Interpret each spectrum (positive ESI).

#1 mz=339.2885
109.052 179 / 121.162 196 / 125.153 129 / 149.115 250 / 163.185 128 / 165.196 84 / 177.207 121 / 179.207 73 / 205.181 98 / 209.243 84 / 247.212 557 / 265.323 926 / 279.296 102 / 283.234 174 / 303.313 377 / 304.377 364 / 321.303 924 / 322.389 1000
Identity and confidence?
Best ion formula, uncertain: C21H39O3+. A better scan would help confirm this. Much of the strong signal is not assigned to this ion. Retention 86.7 min.

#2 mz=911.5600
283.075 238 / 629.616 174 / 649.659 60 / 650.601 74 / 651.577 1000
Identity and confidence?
The ion is C47H85NaO13P+. A better scan would help confirm this. Retention 86.7 min.

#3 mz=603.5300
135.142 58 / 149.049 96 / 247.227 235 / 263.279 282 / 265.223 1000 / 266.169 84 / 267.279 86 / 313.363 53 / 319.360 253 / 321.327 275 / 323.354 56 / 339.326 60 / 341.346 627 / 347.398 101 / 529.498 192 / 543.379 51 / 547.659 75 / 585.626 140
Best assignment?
The ion is C39H71O4+. A better scan would help confirm this. Much of the strong signal is not assigned to this ion. Retention 86.9 min.

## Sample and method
Source: Homo sapiens
Mass spectrometer: LTQ Orbitrap Velos
Preparation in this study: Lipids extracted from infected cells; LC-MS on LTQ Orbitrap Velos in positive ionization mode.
Sample: treatment: icSARS-CoV delta ORF6 mutant infection; time: 12 h post-infection; dose: MOI 5; strain: 2B4; method: lipidomics, positive ionization, LTQ Orbitrap Velos; material: cells
Data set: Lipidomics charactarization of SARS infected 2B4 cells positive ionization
